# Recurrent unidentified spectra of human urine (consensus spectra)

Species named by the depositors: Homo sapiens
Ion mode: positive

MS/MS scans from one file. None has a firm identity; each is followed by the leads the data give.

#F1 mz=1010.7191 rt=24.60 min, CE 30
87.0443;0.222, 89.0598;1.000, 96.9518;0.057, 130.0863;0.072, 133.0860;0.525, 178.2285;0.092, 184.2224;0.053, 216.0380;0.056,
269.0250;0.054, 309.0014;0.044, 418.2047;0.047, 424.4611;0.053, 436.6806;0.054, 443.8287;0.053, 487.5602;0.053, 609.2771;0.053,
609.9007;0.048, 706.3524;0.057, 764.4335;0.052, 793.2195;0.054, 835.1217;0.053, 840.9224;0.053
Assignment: Low-mass fragments fit 133.0860 C6H13O3+, 130.0863 C6H12NO2+, 89.0598 C4H9O2+, 87.0443 C4H7O2+.

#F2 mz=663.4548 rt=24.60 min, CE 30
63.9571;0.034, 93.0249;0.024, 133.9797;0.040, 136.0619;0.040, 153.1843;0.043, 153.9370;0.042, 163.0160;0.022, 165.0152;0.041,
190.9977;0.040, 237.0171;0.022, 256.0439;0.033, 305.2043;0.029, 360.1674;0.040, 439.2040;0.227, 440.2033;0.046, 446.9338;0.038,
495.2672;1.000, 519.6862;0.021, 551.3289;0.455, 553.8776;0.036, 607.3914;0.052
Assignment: [M+H]+ of C42H63O4P, probably Tris(2,4-di-tert-butylphenyl)phosphate, CC(C)(C)c1ccc(OP(=O)(Oc2ccc(C(C)(C)C)cc2C(C)(C)C)Oc2ccc(C(C)(C)C)cc2C(C)(C)C)c(C(C)(C)C)c1. Class: Organic phosphoric acids and derivatives.
Structure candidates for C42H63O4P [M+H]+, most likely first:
77% Tris(2,4-di-tert-butylphenyl)phosphate, CC(C)(C)c1ccc(OP(=O)(Oc2ccc(C(C)(C)C)cc2C(C)(C)C)Oc2ccc(C(C)(C)C)cc2C(C)(C)C)c(C(C)(C)C)c1
4% tris(3,5-ditert-butylphenyl) phosphate, CC(C)(C)c1cc(OP(=O)(Oc2cc(C(C)(C)C)cc(C(C)(C)C)c2)Oc2cc(C(C)(C)C)cc(C(C)(C)C)c2)cc(C(C)(C)C)c1
19% other
Fragment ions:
607.3914: C38H56O4P+ (loss of C4H8)
551.3289: C34H48O4P+
495.2672: C30H40O4P+
439.2040: C26H32O4P+

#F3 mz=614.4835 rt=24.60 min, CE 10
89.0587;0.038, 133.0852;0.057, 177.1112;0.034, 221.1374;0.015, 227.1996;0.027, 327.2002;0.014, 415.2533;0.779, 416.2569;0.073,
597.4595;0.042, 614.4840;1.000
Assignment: C31H68NO10+; most likely C31H64O10 as [M+NH4]+. No structure assigned.
Structure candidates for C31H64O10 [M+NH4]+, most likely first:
5% CCCCCCCCCCCCCOCCOCCOCCOCCOCCOCCOCCOCCOCCO
5% CCCCCCCC(CCCCC)OCCOCCOCCOCCOCCOCCOCCOCCOCCO
3% CCCCCCCCCCCC(C)OCCOCCOCCOCCOCCOCCOCCOCCOCCO (in silico)
87% other
Fragment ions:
614.4840: C31H68NO10+ (precursor)
597.4595: C31H65O10+ (loss of NH3)
415.2533: C18H39O10+
133.0852: C6H13O3+

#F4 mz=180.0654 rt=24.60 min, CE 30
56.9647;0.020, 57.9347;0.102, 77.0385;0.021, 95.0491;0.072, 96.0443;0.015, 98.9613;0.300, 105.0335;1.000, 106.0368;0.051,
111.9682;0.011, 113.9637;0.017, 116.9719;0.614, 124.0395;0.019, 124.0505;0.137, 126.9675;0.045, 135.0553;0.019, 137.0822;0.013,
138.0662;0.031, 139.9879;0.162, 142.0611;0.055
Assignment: Neutral losses: C2H5NO2 to 105.0335. Low-mass fragments fit 124.0505 C5H6N3O+, 95.0491 C6H7O+.

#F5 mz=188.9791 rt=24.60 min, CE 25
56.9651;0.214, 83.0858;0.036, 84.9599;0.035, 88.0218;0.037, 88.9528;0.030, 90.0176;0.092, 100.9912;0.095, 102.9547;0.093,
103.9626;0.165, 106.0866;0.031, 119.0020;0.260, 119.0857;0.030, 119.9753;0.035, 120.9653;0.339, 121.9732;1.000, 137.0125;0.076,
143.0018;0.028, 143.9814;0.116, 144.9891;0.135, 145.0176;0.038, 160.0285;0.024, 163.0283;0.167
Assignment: Ranked ion formulas (unconfirmed): C5H5N2O2S2+, score 0.47. Neutral losses: CO2 to 144.9891.

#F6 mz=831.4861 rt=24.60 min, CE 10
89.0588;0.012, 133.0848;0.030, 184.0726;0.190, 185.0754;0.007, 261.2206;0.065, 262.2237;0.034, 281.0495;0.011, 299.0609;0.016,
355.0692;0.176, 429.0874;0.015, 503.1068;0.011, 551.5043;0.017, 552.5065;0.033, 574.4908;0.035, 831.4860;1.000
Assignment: Reads as siloxane background ion. A better scan would help confirm this.

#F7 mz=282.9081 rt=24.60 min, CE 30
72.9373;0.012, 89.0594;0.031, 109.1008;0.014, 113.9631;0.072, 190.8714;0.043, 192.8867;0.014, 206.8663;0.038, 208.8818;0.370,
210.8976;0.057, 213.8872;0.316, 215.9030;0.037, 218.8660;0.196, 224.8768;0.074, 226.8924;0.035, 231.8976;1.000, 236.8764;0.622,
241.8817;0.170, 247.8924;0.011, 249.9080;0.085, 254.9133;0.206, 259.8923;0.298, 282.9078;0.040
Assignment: Reads as inorganic or metal-containing ion.

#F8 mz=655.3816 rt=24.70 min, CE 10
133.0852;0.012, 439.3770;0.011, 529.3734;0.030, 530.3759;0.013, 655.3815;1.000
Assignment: Tentative composition C36H56NaO9+.

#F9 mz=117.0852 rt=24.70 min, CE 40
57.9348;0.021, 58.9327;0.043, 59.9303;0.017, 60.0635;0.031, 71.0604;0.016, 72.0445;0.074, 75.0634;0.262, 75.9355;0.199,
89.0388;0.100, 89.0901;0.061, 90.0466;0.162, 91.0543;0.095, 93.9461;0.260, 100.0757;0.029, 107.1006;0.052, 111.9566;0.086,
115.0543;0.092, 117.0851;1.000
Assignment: Neutral losses: CO to 89.0901.

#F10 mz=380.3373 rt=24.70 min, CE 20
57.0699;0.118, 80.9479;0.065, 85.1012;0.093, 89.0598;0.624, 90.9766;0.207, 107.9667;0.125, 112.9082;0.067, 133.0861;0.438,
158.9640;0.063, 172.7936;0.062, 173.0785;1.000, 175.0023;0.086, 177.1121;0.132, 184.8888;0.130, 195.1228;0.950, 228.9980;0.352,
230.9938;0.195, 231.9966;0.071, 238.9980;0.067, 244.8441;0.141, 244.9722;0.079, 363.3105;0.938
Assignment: Tentative composition C20H46NO5+.
Fragment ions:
363.3105: C20H43O5+ (loss of NH3)
195.1228: C8H19O5+
85.1012: C6H13+
57.0699: C4H9+

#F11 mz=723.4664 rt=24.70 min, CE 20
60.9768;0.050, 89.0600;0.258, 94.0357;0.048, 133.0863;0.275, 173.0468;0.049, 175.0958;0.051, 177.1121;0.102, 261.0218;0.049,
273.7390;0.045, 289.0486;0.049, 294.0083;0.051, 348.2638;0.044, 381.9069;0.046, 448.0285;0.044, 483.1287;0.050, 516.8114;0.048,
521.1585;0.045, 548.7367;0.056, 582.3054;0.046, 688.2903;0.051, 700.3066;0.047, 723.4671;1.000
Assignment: Low-mass fragments fit 133.0863 C6H13O3+, 89.0600 C4H9O2+.

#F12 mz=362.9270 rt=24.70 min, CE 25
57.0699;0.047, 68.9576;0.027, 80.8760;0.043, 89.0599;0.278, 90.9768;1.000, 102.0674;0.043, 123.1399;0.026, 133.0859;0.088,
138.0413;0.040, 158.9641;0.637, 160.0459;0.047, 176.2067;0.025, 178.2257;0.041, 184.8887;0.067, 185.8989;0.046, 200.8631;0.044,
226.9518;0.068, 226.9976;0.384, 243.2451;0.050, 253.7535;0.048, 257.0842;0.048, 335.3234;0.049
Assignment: Reads as inorganic or metal-containing ion. A better scan would help confirm this.

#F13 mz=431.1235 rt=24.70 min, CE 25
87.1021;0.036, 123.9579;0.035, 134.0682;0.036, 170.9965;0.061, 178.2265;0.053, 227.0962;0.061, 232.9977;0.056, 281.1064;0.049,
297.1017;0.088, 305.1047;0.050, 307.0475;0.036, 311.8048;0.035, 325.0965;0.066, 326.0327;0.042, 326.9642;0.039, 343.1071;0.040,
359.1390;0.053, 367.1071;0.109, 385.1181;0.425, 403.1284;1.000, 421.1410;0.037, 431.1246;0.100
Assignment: Ranked ion formulas (unconfirmed): C16H23N4O8S+, score 0.53. The first would be C16H22N4O8S as [M+H]+. If C16H23N4O8S+: main product ions: 403.1284 C15H23N4O7S+, 385.1181 C15H21N4O6S+, 367.1071 C15H19N4O5S+, 359.1390 C14H23N4O5S+, 343.1071 C13H19N4O5S+, 326.0327 C13H12NO7S+, 232.9977 C5H5N4O5S+, 227.0962 C9H15N4OS+. Neutral losses: CO to 403.1284, CH2O2 to 385.1181, CH2O2 + H2O to 367.1071.

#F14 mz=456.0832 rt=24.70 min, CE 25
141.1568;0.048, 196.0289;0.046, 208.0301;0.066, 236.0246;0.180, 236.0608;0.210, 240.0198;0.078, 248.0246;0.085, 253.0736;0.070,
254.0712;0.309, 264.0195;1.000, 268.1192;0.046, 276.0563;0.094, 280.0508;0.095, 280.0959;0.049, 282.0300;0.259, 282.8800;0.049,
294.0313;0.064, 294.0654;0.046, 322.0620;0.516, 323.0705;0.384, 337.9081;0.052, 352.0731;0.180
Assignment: Not annotated.

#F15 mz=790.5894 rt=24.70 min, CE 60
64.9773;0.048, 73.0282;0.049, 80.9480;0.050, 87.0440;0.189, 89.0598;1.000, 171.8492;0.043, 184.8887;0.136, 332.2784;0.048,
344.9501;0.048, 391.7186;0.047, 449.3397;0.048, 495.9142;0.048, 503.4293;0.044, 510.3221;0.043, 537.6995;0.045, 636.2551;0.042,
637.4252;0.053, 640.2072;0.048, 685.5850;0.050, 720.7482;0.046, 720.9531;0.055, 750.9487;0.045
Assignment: Low-mass fragments fit 89.0598 C4H9O2+, 87.0440 C4H7O2+.

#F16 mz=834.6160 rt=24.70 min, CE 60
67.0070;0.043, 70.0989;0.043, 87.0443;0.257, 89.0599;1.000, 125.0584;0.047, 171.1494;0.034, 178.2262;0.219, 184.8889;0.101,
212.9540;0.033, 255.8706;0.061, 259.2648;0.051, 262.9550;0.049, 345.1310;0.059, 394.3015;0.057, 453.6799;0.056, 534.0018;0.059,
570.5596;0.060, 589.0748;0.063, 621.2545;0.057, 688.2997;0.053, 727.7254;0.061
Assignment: [M+NH4]+ of C41H84O15; a weak lead is CCCCCCCCCCCCCOCCOCCOCCOCCOCCOCCOCCOCCOCCOCCOCCOCCOCCOCCO or something close to it. A better scan would help confirm this.
Structure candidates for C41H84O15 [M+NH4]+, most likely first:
62% CCCCCCCCCCCCCOCCOCCOCCOCCOCCOCCOCCOCCOCCOCCOCCOCCOCCOCCO
38% other
Fragment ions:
89.0599: C4H9O2+
87.0443: C4H7O2+

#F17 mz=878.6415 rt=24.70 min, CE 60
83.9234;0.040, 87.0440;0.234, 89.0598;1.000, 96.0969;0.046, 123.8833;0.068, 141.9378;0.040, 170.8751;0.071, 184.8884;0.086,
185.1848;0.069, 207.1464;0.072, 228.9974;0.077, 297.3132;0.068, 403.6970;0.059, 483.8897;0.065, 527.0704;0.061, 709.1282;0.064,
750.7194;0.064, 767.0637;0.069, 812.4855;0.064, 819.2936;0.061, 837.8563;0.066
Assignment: Low-mass fragments fit 89.0598 C4H9O2+, 87.0440 C4H7O2+.

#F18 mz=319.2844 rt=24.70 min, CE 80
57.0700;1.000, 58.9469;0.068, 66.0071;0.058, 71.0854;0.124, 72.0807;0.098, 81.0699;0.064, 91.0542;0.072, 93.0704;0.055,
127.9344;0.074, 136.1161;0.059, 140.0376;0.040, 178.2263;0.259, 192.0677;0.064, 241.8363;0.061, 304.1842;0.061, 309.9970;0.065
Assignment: Tentative composition C18H39O4+.
Structure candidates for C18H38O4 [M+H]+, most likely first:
43% Triethylene Glycol Monododecyl Ether, CCCCCCCCCCCCOCCOCCOCCO
57% other
Fragment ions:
93.0704: C7H9+
91.0542: C7H7+
81.0699: C6H9+
71.0854: C5H11+
57.0700: C4H9+

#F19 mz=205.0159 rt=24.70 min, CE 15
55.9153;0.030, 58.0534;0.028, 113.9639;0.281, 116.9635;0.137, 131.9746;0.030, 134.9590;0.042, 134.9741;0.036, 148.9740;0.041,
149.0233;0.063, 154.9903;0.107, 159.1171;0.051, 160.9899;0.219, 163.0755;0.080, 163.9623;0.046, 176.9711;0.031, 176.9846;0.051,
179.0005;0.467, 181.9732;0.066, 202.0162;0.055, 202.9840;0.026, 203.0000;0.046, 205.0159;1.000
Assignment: Reads as iron adduct ion (FeC6H13O4+).

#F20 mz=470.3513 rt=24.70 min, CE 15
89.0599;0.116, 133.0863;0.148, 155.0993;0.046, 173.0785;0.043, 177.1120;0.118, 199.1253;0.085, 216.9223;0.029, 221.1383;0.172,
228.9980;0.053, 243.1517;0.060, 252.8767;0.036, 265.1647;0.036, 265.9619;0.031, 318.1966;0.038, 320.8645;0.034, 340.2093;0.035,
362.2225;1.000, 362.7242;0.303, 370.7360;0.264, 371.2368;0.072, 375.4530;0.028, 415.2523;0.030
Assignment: Low-mass fragments fit 133.0863 C6H13O3+, 89.0599 C4H9O2+.

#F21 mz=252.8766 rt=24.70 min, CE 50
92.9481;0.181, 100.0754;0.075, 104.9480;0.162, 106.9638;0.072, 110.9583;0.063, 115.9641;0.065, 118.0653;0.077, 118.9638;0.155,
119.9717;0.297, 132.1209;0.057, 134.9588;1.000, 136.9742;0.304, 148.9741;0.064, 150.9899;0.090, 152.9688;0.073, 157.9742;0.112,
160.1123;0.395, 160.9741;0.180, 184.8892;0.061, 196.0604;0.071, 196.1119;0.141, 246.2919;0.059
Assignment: Reads as inorganic or metal-containing ion.

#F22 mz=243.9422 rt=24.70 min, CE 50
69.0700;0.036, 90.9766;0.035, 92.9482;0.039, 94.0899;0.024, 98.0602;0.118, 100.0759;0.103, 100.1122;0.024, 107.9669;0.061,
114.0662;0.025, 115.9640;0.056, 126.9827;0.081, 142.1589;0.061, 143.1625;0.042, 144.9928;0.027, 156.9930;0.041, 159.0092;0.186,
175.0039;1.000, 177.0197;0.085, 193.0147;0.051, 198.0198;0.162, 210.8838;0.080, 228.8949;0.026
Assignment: Unknown.
